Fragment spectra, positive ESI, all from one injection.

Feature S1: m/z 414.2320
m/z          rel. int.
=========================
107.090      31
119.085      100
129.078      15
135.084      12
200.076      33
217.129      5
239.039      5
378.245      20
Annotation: Best ion formula, uncertain: C24H32NO5+. A better scan would help confirm this. RT = 6.7 min.
Peak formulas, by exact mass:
- 119.085 = C9H11+

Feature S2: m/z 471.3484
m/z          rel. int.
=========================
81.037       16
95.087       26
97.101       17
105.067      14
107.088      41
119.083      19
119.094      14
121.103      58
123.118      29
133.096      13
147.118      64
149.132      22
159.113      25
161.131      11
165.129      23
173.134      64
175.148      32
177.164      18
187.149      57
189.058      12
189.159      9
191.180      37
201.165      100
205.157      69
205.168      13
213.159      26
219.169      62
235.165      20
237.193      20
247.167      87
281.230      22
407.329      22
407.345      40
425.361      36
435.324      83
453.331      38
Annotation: Ion formula C30H47O4+; adduct and structure open. RT = 6.7 min

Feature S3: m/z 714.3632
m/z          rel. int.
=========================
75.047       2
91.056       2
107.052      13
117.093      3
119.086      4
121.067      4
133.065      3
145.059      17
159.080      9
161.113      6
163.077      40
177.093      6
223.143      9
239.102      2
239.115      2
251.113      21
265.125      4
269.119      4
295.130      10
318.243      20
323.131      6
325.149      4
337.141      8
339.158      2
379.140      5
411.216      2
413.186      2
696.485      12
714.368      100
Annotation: Fragments with one fitting formula: 119.086 C9H11+, 117.093 C6H13O2+. No formula scored well. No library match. RT = 6.7 min

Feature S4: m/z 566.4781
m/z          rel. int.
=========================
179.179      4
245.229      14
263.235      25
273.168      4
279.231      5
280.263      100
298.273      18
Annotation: Best ion formula, uncertain: C34H64NO5+. RT = 6.7 min.
Peak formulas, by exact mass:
- 179.179 = C13H23+
- 245.229 = C18H29+
- 263.235 = C18H31O+
- 273.168 = C14H25O5+
- 279.231 = C18H31O2+
- 280.263 = C18H34NO+
- 298.273 = C18H36NO2+

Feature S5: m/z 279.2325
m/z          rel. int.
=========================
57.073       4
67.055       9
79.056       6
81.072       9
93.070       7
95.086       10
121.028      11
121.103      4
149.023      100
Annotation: Ion formula C18H31O2+; adduct and structure open. Much of the strong signal is not assigned to this ion. RT = 6.7 min

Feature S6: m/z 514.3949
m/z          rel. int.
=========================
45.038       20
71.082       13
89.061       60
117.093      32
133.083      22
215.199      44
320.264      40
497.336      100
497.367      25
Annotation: Best ion formula, uncertain: C25H56NO9+. RT = 6.7 min

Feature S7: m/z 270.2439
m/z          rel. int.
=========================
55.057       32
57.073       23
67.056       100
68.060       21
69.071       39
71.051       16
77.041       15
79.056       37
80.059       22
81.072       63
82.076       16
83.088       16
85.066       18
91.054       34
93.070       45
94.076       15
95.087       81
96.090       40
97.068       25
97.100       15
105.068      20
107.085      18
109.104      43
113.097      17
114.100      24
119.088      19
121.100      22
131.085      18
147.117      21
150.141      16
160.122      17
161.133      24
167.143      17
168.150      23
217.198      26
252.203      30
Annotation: Ion formula C16H32NO2+; adduct and structure open. Much of the strong signal is not assigned to this ion. RT = 6.8 min

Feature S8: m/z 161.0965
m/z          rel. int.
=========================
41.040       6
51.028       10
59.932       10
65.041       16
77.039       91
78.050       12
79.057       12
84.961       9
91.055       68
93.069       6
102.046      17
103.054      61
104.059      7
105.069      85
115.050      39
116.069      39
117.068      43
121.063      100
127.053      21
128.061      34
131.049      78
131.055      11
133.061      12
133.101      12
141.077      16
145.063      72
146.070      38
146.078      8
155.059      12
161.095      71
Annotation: Ion formula C11H13O+; adduct and structure open. A better scan would help confirm this. RT = 6.8 min

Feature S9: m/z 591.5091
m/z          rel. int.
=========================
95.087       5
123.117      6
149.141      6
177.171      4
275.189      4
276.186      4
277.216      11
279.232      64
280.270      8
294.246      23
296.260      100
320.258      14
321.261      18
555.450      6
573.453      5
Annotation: Best ion formula, uncertain: C36H67N2O4+. Another ion of the same compound would help confirm this. RT = 6.8 min.
Peak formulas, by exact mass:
- 123.117 = C9H15+
- 279.232 = C18H31O2+
- 294.246 = C18H32NO2+
- 296.260 = C18H34NO2+
- 320.258 = C20H34NO2+
- 321.261 = C24H33+

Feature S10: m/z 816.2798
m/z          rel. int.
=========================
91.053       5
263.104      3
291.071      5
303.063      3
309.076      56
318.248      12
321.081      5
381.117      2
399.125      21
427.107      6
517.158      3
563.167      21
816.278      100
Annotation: Best ion formula, uncertain: C50H42NO10+. RT = 6.8 min.
Ranked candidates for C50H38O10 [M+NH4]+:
- O=C(Cc1ccccc1)Oc1c(OC(=O)Cc2ccccc2)c(-c2ccc(O)cc2)c(OC(=O)Cc2ccccc2)c(OC(=O)Cc2ccccc2)c1-c1ccc(O)cc1 51%
- other 49%
Peak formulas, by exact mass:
- 91.053 = C7H7+
- 291.071 = C11H15O9+
- 309.076 = C18H13O5+
- 321.081 = C12H17O10+
- 399.125 = C25H19O5+
- 517.158 = C40H21O+
- 816.278 = precursor

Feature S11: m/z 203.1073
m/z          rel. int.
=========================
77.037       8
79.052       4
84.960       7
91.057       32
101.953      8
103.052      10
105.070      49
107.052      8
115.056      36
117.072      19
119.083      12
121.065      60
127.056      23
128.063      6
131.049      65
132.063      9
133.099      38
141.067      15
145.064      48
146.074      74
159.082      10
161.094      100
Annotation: Ion formula C13H15O2+; adduct and structure open. Another ion of the same compound would help confirm this. RT = 6.8 min.
Peak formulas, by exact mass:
- 77.037 = C6H5+
- 105.070 = C8H9+ (loss of C5H6O2)
- 115.056 = C9H7+ (loss of C4H8O2)
- 121.065 = C8H9O+ (loss of C5H6O)
- 131.049 = C9H7O+ (loss of C4H8O)
- 145.064 = C10H9O+ (loss of C3H6O)
- 159.082 = C11H11O+ (loss of C2H4O)

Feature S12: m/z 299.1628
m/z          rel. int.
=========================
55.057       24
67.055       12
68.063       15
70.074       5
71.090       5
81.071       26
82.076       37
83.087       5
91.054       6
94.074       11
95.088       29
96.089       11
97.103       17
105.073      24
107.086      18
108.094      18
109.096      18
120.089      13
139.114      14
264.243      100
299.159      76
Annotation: Fragments with one fitting formula: 107.086 C8H11+, 83.087 C6H11+, 81.071 C6H9+, 67.055 C5H7+. No formula scored well. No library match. RT = 6.8 min

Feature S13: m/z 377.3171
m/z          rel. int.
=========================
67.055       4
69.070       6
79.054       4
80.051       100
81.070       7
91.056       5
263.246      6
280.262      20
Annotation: Ion formula C23H41N2O2+; adduct and structure open. A better scan would help confirm this. RT = 6.8 min.
Peak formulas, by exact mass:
- 67.055 = C5H7+
- 69.070 = C5H9+
- 79.054 = C6H7+
- 80.051 = C5H6N+
- 81.070 = C6H9+
- 91.056 = C7H7+
- 280.262 = C18H34NO+ (loss of C5H7NO)

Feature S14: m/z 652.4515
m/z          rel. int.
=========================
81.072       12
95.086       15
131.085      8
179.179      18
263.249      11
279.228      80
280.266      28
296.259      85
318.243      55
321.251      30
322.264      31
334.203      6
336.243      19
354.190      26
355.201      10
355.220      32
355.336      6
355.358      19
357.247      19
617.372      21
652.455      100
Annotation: Fragments with one fitting formula: 95.086 C7H11+, 81.072 C6H9+. No formula scored well. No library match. RT = 6.8 min

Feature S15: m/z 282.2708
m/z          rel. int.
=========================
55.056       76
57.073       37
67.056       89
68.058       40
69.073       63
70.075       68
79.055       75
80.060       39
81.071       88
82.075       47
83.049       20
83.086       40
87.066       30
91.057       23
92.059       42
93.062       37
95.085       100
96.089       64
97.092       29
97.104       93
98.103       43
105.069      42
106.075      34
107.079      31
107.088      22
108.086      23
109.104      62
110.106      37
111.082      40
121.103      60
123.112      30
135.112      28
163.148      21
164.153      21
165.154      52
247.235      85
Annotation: Best ion formula, uncertain: C18H34NO+. The selected precursor is its M+2 isotope peak. RT = 6.8 min

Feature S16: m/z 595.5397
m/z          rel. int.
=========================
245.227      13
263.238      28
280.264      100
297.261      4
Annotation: Best ion formula, uncertain: C36H71N2O4+. RT = 6.8 min.
Peak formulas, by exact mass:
- 245.227 = C18H29+
- 263.238 = C18H31O+
- 280.264 = C18H34NO+
- 297.261 = C22H33+

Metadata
Source given for the study: unidentified soil organisms
Acquired on: TripleTOF 5600
Material: soil
Method: positive mode, TripleTOF 5600
Study: Nitrogen deposition soil samples
